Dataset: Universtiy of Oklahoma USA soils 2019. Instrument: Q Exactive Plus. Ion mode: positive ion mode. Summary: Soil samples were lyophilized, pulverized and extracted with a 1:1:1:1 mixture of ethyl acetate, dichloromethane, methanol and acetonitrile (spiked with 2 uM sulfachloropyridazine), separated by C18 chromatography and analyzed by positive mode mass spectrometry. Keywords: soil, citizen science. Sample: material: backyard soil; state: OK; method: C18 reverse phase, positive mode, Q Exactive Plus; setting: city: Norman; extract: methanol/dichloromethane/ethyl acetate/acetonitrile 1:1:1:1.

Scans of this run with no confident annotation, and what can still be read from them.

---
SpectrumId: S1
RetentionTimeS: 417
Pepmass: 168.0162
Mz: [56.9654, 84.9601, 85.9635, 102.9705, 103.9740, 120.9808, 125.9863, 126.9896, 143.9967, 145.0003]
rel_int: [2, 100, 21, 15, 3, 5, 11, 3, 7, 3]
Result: Likely inorganic or metal-containing ion.

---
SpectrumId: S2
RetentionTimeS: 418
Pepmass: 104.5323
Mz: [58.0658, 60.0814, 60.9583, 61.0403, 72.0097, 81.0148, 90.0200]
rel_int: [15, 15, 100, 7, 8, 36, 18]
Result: No confident match or formula.

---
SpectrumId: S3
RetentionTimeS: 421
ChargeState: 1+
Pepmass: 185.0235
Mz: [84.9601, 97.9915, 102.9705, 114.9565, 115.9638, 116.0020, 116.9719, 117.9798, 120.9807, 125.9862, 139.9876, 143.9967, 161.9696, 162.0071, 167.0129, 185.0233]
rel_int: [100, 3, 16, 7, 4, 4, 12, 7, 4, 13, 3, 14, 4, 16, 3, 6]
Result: Likely calcium adduct ion: CaC5H9N2O3+.

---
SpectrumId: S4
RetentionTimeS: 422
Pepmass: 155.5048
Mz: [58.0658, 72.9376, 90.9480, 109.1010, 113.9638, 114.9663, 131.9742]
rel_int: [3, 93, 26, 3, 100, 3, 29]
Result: Likely inorganic or metal-containing ion.

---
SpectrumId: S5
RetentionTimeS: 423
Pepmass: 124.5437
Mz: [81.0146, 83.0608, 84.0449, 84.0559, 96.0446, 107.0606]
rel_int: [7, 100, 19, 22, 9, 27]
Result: Not annotated.

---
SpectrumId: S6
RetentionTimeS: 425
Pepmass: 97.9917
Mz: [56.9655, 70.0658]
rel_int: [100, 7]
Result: Likely inorganic or metal-containing ion. This scan alone may not settle the call.

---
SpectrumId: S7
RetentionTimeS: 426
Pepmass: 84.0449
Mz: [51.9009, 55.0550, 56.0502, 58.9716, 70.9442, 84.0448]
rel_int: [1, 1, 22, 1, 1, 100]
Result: Best ion formula, uncertain: C4H6NO+.
Peaks: 56.0502: C3H6N+ (CO lost); 84.0448: C4H6NO+ precursor

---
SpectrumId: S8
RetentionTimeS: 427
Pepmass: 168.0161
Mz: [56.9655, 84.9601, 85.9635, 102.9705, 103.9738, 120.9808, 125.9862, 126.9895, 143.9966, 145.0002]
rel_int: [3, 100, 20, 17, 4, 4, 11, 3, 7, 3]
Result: Likely inorganic or metal-containing ion.

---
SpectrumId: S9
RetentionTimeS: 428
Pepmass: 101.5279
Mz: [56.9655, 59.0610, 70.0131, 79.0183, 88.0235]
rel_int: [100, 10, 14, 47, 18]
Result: No confident match or formula.

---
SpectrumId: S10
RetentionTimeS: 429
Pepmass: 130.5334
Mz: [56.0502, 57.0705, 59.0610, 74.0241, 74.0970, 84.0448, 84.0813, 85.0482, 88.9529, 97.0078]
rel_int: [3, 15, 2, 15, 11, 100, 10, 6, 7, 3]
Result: No confident match or formula.

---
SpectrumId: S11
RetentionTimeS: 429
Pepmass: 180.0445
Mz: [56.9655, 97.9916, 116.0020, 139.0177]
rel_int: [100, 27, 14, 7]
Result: Likely calcium adduct ion: CaC6H10N3O+.

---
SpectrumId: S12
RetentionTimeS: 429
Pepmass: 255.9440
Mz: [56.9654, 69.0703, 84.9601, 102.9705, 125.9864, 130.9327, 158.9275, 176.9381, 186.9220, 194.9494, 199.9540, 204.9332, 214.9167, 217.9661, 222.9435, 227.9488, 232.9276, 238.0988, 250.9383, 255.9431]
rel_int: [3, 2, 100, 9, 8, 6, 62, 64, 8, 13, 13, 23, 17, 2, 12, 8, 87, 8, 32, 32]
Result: Likely inorganic or metal-containing ion.

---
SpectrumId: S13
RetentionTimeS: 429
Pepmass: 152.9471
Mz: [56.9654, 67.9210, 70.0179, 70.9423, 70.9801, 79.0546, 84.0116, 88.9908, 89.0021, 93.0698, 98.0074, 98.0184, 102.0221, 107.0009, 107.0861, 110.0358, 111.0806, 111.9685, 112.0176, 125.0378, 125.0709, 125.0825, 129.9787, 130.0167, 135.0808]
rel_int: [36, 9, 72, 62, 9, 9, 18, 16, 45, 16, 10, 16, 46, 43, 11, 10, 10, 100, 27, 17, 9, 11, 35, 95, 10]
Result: No confident match or formula.

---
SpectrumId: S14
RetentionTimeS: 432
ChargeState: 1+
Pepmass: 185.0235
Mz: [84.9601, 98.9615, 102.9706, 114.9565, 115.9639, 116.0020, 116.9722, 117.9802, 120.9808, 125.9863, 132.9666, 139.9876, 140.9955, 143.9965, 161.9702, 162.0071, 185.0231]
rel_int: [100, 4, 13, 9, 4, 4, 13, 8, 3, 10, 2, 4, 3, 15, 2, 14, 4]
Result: Likely calcium adduct ion: CaC5H9N2O3+.

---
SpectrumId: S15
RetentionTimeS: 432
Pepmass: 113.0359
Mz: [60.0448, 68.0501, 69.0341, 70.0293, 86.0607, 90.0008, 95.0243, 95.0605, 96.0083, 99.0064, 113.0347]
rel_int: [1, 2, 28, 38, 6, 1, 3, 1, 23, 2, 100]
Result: [M+H]+ of C4H4N2O2; best candidate, uncertain: Uracil, O=c1cc[nH]c(=O)[nH]1.
Peaks: 70.0293: C3H4NO+ (HNCO lost); 95.0243: C4H3N2O+ (H2O lost); 96.0083: C4H2NO2+ (NH3 lost); 113.0347: C4H5N2O2+ precursor
Possible structures for C4H4N2O2 [M+H]+ (probability): Uracil, O=c1cc[nH]c(=O)[nH]1, p=0.52; something else, p=0.48

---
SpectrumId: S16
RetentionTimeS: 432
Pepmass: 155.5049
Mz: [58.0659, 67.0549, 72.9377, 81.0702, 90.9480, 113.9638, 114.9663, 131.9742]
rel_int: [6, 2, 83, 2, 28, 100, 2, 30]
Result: Likely inorganic or metal-containing ion.

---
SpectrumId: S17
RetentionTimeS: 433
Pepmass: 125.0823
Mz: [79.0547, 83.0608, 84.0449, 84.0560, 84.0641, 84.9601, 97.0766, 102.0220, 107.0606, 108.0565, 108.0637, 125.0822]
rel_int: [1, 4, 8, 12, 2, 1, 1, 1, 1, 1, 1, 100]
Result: Low-mass fragments fit 97.0766 C5H9N2+, 84.0449 C4H6NO+, 83.0608 C4H7N2+. Commonly read as 84.0449 (glutamate or glutamine fragment), though other structures fit.

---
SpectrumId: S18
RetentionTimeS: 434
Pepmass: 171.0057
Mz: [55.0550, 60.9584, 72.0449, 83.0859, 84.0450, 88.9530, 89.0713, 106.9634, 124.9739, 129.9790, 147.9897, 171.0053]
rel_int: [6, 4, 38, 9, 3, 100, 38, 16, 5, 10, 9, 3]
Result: The ion is C8H4NaO3+. This ion alone may not settle the call. Much of the strong signal is not assigned to this ion.

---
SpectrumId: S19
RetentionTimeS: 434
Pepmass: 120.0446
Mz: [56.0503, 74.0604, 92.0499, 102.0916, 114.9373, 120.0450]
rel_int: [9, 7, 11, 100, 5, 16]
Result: Best ion formula, uncertain: C7H6NO+. This spectrum alone may not be enough to confirm it.
